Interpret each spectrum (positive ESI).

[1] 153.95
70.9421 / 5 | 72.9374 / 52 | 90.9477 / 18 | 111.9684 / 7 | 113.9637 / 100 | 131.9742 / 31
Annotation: Likely inorganic or metal-containing ion. (p = 0.80). RT = 153 s

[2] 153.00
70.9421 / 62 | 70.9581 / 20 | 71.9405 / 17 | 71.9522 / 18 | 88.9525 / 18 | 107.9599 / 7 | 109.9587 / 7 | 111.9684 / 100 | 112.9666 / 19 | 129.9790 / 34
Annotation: Likely inorganic or metal-containing ion. (p = 0.80). RT = 171 s

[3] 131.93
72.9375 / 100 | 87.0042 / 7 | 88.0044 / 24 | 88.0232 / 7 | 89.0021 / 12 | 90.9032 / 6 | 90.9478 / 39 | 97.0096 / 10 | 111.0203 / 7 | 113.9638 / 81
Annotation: Likely iron adduct ion: FeC2H3NCl+. (p = 0.97). RT = 174 s

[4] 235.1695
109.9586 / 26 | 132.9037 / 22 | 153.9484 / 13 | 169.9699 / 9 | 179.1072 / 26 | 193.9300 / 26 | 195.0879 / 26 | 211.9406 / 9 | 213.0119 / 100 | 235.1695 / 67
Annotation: Unassigned. RT = 194 s

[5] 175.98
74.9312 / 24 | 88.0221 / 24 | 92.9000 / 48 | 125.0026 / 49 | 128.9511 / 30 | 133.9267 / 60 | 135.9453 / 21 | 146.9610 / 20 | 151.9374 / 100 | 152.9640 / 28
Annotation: Likely inorganic or metal-containing ion. (p = 0.80). RT = 207 s

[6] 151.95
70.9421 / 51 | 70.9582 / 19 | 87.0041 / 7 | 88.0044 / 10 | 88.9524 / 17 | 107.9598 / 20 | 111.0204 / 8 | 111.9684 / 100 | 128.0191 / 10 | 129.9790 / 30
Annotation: Likely inorganic or metal-containing ion. (p = 0.80). RT = 209 s

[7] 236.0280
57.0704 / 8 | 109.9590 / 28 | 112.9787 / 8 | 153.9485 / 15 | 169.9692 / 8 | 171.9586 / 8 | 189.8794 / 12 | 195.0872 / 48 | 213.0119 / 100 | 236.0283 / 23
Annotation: Likely inorganic or metal-containing ion. (p = 0.80). RT = 226 s

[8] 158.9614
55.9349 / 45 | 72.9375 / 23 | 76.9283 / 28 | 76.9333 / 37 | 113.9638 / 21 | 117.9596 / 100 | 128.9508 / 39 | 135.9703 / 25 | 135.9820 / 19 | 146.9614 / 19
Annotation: Likely calcium adduct ion: CaC4H2NO2Na+. (p = 0.69). RT = 228 s

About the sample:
MS platform: Q Exactive
Study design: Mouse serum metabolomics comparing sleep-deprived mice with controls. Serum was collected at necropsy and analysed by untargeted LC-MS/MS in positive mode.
Run type: blank
Method: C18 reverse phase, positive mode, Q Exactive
Project: ONR Primary - plasma
Keywords: sleep, GNPS, plasma, metabolomics
Accession: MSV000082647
